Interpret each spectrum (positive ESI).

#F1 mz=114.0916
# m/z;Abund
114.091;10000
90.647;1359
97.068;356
Ion formula C6H12NO+; adduct and structure open. This scan alone may not settle the call. tR 0.8 min.

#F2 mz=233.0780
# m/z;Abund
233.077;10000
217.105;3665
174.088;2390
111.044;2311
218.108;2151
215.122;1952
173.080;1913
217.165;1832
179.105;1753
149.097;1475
Ion formula probably C11H14NaO4+. Another ion of the same compound would help confirm this. tR 0.9 min.

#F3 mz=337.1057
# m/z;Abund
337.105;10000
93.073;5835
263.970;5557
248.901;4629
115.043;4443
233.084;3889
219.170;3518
Ion formula probably C18H18NaO5+. Another ion of the same compound would help confirm this. Some main peaks are unassigned, so the spectrum may be mixed. tR 0.9 min.

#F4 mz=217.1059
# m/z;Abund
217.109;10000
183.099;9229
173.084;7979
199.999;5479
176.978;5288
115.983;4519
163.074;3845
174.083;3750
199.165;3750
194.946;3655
Neutral losses: 3 H2O to 163.074. tR 0.9 min.

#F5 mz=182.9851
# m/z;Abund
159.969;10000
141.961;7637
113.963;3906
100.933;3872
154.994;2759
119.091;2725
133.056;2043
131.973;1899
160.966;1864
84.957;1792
Likely inorganic or metal-containing ion. This scan alone may not settle the call. Estimated probability 0.78. tR 1.0 min.

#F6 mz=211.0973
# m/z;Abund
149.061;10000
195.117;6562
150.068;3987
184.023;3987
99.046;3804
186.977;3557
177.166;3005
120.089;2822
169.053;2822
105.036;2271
Ion formula probably C11H15O4+. This scan alone may not settle the call. Some main peaks are unassigned, so the spectrum may be mixed. tR 1.0 min.

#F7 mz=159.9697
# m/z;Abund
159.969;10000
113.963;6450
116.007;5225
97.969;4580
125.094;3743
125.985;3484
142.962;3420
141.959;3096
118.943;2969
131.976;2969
Neutral losses: H2O to 141.959, CH2O2 to 113.963. Fragments: 141.959 C4NO3S+, 113.963 C3NO2S+, 97.969 C3NOS+. Ion formula probably C4H2NO4S+. tR 1.1 min.

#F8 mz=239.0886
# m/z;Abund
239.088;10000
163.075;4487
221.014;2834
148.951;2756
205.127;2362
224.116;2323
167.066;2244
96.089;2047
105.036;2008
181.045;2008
Ion formula C10H16NaO5+; adduct and structure open. Another ion of the same compound would help confirm this. Some main peaks are unassigned, so the spectrum may be mixed. tR 1.2 min.

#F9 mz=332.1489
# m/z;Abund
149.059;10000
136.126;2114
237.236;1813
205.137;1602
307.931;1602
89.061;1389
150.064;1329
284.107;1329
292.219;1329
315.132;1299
Ion formula probably C18H22NO5+. tR 1.2 min.

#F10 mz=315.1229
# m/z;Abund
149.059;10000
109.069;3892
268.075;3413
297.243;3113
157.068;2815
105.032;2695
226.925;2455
Ion formula probably C18H19O5+. This scan alone may not settle the call. Some main peaks are unassigned, so the spectrum may be mixed. tR 1.3 min.

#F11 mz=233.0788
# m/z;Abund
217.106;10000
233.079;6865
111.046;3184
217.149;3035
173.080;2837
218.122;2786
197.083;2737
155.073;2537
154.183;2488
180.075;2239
Ion formula probably C11H14NaO4+. Another ion of the same compound would help confirm this. Some main peaks are unassigned, so the spectrum may be mixed. tR 1.5 min.

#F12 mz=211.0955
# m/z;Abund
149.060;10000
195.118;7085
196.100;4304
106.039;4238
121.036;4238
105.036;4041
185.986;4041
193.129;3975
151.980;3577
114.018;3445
Ion formula probably C11H15O4+. This scan alone may not settle the call. Some main peaks are unassigned, so the spectrum may be mixed. tR 1.5 min.

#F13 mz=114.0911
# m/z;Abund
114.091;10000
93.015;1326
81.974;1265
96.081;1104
Neutral losses: H2O to 96.081. Ion C6H12NO+, likely [M+H]+ of C6H11NO; structure open. tR 1.5 min.

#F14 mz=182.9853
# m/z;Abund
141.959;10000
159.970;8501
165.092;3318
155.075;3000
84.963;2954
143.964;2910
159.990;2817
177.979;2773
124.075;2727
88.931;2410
Likely inorganic or metal-containing ion. This scan alone may not settle the call. Estimated probability 0.78. tR 1.6 min.

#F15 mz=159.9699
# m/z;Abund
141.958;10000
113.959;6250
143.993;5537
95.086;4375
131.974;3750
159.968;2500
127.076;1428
Likely inorganic or metal-containing ion. Estimated probability 0.80. tR 1.6 min.

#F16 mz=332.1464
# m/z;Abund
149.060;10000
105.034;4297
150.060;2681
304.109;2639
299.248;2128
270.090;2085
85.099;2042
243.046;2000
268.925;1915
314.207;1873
Ion formula probably C18H22NO5+. This scan alone may not settle the call. Some main peaks are unassigned, so the spectrum may be mixed. tR 1.7 min.

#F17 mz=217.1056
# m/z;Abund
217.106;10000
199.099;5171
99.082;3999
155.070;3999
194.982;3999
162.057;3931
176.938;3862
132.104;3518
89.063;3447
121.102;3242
Ion formula probably C10H17O5+. The call may need more than this one scan. Some main peaks are unassigned, so the spectrum may be mixed. tR 1.7 min.

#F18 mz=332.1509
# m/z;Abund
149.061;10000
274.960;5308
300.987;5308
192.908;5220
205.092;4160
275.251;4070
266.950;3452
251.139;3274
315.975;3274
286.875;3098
Ion formula probably C18H22NO5+. This scan alone may not settle the call. Some main peaks are unassigned, so the spectrum may be mixed. tR 1.7 min.

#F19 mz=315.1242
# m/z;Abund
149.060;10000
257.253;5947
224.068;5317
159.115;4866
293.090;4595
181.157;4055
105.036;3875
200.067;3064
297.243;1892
Tentatively Diethylene glycol dibenzoate, O=C(OCCOCCOC(=O)c1ccccc1)c1ccccc1 (C18H18O5, [M+H]+). Some main peaks are unassigned, so the spectrum may be mixed. tR 1.9 min.

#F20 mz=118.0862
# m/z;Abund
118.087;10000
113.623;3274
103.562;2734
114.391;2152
Ion formula probably C5H12NO2+. This scan alone may not settle the call. tR 1.9 min.

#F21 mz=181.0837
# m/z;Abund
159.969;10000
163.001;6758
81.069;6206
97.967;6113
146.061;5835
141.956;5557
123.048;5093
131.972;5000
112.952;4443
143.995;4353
Likely inorganic or metal-containing ion. This scan alone may not settle the call. Estimated probability 0.78. tR 1.9 min.

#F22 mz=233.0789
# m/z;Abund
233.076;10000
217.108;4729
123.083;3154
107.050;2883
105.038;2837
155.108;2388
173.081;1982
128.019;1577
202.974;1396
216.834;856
Ion formula probably C11H14NaO4+. Another ion of the same compound would help confirm this. tR 2.0 min.

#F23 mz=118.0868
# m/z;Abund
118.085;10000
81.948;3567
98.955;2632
Ion formula probably C5H12NO2+. This scan alone may not settle the call. tR 2.2 min.

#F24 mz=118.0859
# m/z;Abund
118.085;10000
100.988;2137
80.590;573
Ion formula probably C5H12NO2+. This scan alone may not settle the call. tR 2.2 min.

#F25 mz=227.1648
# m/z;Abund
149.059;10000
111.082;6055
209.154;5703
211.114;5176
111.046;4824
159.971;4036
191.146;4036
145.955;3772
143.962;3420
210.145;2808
Neutral losses: H2O to 209.154. Ion formula probably C13H23O3+. This scan alone may not settle the call. Some main peaks are unassigned, so the spectrum may be mixed. tR 2.3 min.

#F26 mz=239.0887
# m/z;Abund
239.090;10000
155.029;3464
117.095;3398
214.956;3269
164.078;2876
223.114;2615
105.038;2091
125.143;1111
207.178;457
Ion formula probably C10H16NaO5+. Another ion of the same compound would help confirm this. Some main peaks are unassigned, so the spectrum may be mixed. tR 2.3 min.

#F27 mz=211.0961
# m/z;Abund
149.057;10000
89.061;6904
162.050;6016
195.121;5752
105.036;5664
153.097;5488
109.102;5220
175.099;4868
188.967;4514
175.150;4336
Ion formula probably C11H15O4+. This scan alone may not settle the call. Some main peaks are unassigned, so the spectrum may be mixed. tR 2.4 min.

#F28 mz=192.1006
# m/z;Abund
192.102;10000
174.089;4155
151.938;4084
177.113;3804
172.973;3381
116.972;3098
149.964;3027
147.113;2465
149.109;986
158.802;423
Ion formula probably C11H14NO2+. This scan alone may not settle the call. Some main peaks are unassigned, so the spectrum may be mixed. tR 2.4 min.

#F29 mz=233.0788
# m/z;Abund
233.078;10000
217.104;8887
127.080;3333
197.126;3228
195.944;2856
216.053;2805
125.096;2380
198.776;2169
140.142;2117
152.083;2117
Ion formula probably C11H14NaO4+. Another ion of the same compound would help confirm this. Some main peaks are unassigned, so the spectrum may be mixed. tR 2.6 min.

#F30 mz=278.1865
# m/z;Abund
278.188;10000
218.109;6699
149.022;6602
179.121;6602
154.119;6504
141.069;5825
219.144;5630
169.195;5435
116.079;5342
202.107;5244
Not annotated. tR 2.7 min.

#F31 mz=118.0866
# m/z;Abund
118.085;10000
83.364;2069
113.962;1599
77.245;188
Ion formula probably C5H12NO2+. This scan alone may not settle the call. tR 2.8 min.

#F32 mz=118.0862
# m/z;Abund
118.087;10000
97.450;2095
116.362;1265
Ion formula probably C5H12NO2+. This scan alone may not settle the call. tR 2.8 min.

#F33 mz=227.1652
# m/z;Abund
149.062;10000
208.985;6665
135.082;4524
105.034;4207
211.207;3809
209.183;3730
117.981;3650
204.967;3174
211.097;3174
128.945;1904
Ion formula probably C13H23O3+. This scan alone may not settle the call. Some main peaks are unassigned, so the spectrum may be mixed. tR 2.9 min.

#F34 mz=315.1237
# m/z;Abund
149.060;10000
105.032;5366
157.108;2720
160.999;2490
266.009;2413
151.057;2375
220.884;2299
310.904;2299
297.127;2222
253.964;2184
Likely Diethylene glycol dibenzoate, O=C(OCCOCCOC(=O)c1ccccc1)c1ccccc1 or a close isomer (C18H18O5, [M+H]+). Some main peaks are unassigned, so the spectrum may be mixed. tR 2.9 min.

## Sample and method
Source given for the study: Homo sapiens
Instrument: maXis
Preparation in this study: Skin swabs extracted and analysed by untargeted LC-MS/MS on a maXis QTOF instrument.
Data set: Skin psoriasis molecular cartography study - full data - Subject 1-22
